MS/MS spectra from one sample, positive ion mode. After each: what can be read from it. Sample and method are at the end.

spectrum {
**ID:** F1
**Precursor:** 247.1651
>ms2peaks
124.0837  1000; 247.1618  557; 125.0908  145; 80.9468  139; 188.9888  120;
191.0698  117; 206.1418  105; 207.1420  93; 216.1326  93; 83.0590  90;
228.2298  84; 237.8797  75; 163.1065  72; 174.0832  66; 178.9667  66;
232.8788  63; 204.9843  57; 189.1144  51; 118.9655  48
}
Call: Ion formula probably C11H23N2O4+. Elutes at 12.9 min.

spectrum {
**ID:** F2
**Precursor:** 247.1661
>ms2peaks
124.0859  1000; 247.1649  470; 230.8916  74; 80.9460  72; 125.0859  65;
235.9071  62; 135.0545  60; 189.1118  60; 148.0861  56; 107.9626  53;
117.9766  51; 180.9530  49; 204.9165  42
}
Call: Ion formula probably C12H19N6+. This scan alone may not settle the call. Elutes at 13.0 min.
Peak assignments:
  m/z 124.0859 C6H10N3+
  m/z 148.0861 C8H10N3+ (loss of C4H9N3)
  m/z 189.1118 C10H13N4+ (loss of C2H6N2)
  m/z 247.1649 C12H19N6+ (precursor)

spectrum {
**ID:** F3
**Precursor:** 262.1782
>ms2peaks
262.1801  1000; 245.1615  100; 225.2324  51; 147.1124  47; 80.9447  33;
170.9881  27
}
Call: Ion formula probably C16H24NO2+. This scan alone may not settle the call. Elutes at 13.0 min.

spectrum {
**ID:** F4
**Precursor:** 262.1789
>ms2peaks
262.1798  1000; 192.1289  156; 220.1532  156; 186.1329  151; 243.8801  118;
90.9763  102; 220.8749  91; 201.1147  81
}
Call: Ion formula probably C16H24NO2+. This scan alone may not settle the call. Elutes at 13.0 min.

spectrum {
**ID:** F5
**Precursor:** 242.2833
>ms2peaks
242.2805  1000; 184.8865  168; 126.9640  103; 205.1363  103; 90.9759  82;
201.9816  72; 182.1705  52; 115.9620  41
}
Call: Ion formula probably C16H36N+. Elutes at 13.0 min.

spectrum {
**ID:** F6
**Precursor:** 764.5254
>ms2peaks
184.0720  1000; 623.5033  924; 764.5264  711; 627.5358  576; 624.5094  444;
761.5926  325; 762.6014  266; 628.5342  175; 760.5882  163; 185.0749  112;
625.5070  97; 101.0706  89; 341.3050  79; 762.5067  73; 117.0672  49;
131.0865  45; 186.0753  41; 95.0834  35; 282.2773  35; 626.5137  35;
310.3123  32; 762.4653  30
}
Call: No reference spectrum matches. No formula scored well. Precursor loses C2H8NO4P to 623.5033. Fragments with one fitting formula: 101.0706 C4H9N2O+. Elutes at 13.0 min.

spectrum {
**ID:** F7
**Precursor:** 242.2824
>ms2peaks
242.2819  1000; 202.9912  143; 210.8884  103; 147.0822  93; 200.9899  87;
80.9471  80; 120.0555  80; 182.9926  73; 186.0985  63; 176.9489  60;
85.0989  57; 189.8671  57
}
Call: Ion formula probably C16H36N+. This scan alone may not settle the call. Elutes at 13.1 min.

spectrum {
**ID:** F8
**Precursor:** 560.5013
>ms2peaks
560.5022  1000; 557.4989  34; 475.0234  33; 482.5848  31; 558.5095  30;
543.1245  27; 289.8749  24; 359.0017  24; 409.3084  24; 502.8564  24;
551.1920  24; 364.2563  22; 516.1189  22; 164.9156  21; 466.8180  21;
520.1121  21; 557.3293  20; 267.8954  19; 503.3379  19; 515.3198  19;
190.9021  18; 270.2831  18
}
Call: Composition C34H67NNaO3+; not identified further. Another ion of the same compound would help confirm this. Elutes at 13.1 min.

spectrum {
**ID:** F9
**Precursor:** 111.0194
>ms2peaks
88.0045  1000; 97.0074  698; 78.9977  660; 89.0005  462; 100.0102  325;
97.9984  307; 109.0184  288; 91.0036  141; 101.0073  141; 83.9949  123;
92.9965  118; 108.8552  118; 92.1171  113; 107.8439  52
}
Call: Ion formula probably C2H8O3P+. This scan alone may not settle the call. Much of the strong signal is not assigned to this ion. Elutes at 13.1 min.

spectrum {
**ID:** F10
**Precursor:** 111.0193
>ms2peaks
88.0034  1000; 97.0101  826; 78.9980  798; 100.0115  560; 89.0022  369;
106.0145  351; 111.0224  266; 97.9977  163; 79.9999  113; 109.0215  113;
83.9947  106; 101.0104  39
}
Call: Ion formula probably C2H8O3P+. This scan alone may not settle the call. Much of the strong signal is not assigned to this ion. Elutes at 13.1 min.

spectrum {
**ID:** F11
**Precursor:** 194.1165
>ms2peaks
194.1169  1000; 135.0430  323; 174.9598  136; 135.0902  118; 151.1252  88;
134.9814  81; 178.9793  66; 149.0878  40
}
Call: Ion formula probably C11H16NO2+. Elutes at 13.2 min.

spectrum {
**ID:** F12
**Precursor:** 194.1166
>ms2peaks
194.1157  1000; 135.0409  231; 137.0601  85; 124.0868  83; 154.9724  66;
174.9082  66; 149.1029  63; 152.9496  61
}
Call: Ion formula probably C11H16NO2+. Elutes at 13.2 min.

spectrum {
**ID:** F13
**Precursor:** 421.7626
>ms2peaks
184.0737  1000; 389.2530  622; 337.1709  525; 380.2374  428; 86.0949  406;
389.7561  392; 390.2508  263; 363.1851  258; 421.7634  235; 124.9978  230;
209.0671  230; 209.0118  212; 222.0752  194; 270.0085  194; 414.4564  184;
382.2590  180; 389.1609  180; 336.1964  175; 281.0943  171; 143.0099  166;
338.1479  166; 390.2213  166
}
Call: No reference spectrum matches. No formula scored well. Fragments with one fitting formula: 86.0949 C5H12N+. Elutes at 13.2 min.

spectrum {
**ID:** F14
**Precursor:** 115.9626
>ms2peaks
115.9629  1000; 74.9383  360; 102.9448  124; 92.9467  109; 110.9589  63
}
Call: Reads as inorganic or metal-containing ion. This scan alone may not settle the call. Elutes at 13.2 min.

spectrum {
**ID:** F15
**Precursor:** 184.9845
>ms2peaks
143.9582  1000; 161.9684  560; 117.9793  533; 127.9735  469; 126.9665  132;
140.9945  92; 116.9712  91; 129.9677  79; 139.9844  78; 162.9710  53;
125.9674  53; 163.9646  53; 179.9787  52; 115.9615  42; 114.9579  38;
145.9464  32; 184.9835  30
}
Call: Reads as inorganic or metal-containing ion. Elutes at 13.3 min.

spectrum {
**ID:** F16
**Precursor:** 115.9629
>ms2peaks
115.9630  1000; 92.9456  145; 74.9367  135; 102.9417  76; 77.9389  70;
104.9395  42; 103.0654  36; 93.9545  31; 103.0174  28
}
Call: Reads as inorganic or metal-containing ion. This scan alone may not settle the call. Elutes at 13.3 min.

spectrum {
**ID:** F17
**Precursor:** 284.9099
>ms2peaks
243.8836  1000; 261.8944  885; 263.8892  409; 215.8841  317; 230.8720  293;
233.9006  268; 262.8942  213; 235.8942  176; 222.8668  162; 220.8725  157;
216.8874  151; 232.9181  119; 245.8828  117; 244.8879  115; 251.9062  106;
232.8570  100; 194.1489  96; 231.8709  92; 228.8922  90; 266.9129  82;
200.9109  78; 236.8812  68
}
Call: Reads as inorganic or metal-containing ion. This scan alone may not settle the call. Elutes at 13.3 min.

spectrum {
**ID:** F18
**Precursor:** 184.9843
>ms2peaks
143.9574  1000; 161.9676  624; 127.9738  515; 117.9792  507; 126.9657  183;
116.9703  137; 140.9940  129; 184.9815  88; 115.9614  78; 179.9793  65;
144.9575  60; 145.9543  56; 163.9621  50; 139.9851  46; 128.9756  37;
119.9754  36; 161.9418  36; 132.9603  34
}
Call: Reads as inorganic or metal-containing ion. Elutes at 13.3 min.

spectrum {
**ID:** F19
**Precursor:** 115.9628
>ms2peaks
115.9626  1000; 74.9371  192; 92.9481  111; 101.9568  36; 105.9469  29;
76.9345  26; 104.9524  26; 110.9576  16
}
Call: Reads as inorganic or metal-containing ion. This scan alone may not settle the call. Elutes at 13.3 min.

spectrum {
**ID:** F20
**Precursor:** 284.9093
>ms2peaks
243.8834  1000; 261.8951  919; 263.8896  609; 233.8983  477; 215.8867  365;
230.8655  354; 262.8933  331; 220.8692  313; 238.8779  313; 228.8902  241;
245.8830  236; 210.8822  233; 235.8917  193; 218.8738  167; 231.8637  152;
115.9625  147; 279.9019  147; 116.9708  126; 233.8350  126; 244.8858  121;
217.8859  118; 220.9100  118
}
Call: Reads as inorganic or metal-containing ion. Elutes at 13.3 min.

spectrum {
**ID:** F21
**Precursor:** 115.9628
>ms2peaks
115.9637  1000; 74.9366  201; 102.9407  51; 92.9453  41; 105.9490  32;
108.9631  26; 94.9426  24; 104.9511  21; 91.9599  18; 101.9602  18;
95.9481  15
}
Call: Reads as inorganic or metal-containing ion. This scan alone may not settle the call. Elutes at 13.3 min.

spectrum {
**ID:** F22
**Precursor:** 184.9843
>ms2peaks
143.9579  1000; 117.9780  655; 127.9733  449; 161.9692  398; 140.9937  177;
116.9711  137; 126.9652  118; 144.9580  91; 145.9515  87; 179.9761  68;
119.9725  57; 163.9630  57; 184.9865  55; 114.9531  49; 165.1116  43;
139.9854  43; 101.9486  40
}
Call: Reads as inorganic or metal-containing ion. Elutes at 13.3 min.

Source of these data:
Organism: Mus musculus
Mass spectrometer: maXis
Project: CalTech murine model autism study
